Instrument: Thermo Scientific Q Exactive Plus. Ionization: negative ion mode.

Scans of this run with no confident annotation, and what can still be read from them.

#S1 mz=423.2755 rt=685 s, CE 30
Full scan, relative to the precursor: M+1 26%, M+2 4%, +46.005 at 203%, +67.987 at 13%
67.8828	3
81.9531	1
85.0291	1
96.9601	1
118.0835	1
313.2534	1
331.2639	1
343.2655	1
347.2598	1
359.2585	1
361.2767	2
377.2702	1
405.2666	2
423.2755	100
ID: Ion formula C24H39O6-; adduct and structure open. This scan alone may not settle the call.

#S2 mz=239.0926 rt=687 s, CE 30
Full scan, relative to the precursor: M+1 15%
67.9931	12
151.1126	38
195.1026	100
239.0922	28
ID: [M-H]- of C12H16O5; best candidate, uncertain: CMPF, CCCc1oc(CCC(=O)O)c(C(=O)O)c1C.
Possible structures for C12H16O5 [M-H]- (probability): CMPF, CCCc1oc(CCC(=O)O)c(C(=O)O)c1C 0.52; 2-carboxyethyl-5-furanpentanoic acid, O=C(O)CCCCc1ccc(CCC(=O)O)o1 0.08; 5-(2-carboxyethyl)-3-methyl-4-propylfuran-2-carboxylic acid, CCCc1c(CCC(=O)O)oc(C(=O)O)c1C 0.04; 2-(1-carboxyethyl)-4-methyl-5-propylfuran-3-carboxylic acid, CCCc1oc(C(C)C(=O)O)c(C(=O)O)c1C 0.04; something else 0.32
Assigned peaks: 239.0922 C12H15O5- precursor; 195.1026 C11H15O3- (CO2 lost); 151.1126 C10H15O- (C2O4 lost)

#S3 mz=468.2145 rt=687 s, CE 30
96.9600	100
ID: Likely formula C24H36O7S ([M-H]-, ion C24H35O7S-). Likely class: Steroids and steroid derivatives. What was isolated is the M+1 isotope of that ion.

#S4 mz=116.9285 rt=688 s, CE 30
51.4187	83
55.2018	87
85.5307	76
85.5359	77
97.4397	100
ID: Reads as inorganic or metal-containing ion. This scan alone may not settle the call.

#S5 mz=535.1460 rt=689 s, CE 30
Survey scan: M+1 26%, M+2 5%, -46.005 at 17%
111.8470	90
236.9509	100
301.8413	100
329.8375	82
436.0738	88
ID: Tentative composition C25H27O13-.

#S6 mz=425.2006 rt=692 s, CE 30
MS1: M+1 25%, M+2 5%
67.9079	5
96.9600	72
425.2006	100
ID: Tentative composition C22H33O6S-.
Possible structures for C22H34O6S [M-H]- (probability): CC(OS(=O)(=O)O)C1CCC2C3CCC4CC(C(=O)O)=CCC4(C)C3CCC12C 0.14; something else 0.86
Assigned peaks: 425.2006 C22H33O6S- precursor; 96.9600 HO4S-

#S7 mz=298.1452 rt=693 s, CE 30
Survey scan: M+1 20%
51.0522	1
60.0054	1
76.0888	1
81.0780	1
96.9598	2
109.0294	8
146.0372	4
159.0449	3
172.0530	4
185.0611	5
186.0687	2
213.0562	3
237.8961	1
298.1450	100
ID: [M-H]- of C18H21NO3; best candidate, uncertain: O=C(C=CC=CC=Cc1ccc(O)c(O)c1)N1CCCCC1.
Possible structures for C18H21NO3 [M-H]- (probability): O=C(C=CC=CC=Cc1ccc(O)c(O)c1)N1CCCCC1 0.52; something else 0.48
Assigned peaks: 298.1450 C18H20NO3- precursor; 213.0562 C13H9O3- (C5H11N lost); 186.0687 C12H10O2-•; 185.0611 C12H9O2-; 172.0530 C11H8O2-•; 159.0449 C10H7O2-; 146.0372 C9H6O2-•; 109.0294 C6H5O2-

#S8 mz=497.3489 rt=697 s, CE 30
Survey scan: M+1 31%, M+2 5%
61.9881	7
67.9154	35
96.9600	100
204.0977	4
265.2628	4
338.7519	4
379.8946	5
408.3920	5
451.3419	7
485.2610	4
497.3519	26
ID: Tentative composition C28H49O7-. This scan alone may not settle the call.

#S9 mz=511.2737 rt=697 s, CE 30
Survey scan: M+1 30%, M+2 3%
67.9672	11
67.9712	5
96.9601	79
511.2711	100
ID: Likely formula C27H44O7S ([M-H]-, ion C27H43O7S-).
Possible structures for C27H44O7S [M-H]- (probability): eurysterol B sulfonic acid, CC(C)CC=CC(C)C1CCC2C1(C)CCC1C23CC(O)C2(O)CC(OS(=O)(=O)O)CCC12CO3 0.42; CC(C)C(O)C(=O)CC(C)C1CCC2C3CC(O)C4CC(OS(=O)(=O)O)CCC4(C)C3=CCC12C 0.11; CC(C)CC(=O)CC(C)(O)C1CCC2C3CC(O)C4CC(OS(=O)(=O)O)CCC4(C)C3=CCC21C 0.07; something else 0.40
Assigned peaks: 511.2711 C27H43O7S- precursor; 96.9601 HO4S-

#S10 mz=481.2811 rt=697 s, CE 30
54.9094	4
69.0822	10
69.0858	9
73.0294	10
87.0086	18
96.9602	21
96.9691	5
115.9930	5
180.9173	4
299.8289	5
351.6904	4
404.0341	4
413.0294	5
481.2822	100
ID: No annotation. The spectrum may be mixed.

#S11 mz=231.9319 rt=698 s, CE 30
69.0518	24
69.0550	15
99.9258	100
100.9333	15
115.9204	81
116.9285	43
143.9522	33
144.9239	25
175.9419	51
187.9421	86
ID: Reads as inorganic or metal-containing ion.

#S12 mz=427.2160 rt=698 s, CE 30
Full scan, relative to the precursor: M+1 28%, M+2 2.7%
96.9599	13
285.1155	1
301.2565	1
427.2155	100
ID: Likely formula C22H36O6S ([M-H]-, ion C22H35O6S-). This scan alone may not settle the call.
Assigned peaks: 427.2155 C22H35O6S- precursor; 285.1155 C14H21O4S-; 96.9599 HO4S-

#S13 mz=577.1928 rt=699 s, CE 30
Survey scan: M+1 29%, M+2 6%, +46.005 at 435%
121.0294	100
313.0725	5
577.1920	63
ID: Tentative composition C28H33O13-.
Assigned peaks: 577.1920 C28H33O13- precursor; 313.0725 C17H13O6-; 121.0294 C7H5O2-

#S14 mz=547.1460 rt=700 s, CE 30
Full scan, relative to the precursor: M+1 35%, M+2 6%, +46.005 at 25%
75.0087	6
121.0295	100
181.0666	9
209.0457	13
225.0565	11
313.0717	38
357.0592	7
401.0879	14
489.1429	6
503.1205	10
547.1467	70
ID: Likely formula C26H28O13 ([M-H]-, ion C26H27O13-).
Assigned peaks: 547.1467 C26H27O13- precursor; 503.1205 C24H23O12- (C2H4O lost); 401.0879 C20H17O9-; 313.0717 C17H13O6-; 209.0457 C10H9O5-; 181.0666 C13H9O-; 121.0295 C7H5O2-; 75.0087 C2H3O3-

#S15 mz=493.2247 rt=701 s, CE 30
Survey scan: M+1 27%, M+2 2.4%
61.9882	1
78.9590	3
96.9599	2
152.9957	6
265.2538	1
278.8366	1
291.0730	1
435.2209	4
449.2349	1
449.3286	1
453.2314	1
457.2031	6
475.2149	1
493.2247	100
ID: Tentative composition C24H38NaO7S-. Another ion of the same compound would help confirm this.
Assigned peaks: 493.2247 C24H38NaO7S- precursor; 475.2149 C24H36NaO6S- (H2O lost); 453.2314 C24H37O6S- (HNaO lost); 449.2349 C23H38NaO5S- (CO2 lost); 435.2209 C24H35O5S- (H3NaO2 lost); 265.2538 C18H33O-; 96.9599 HO4S-
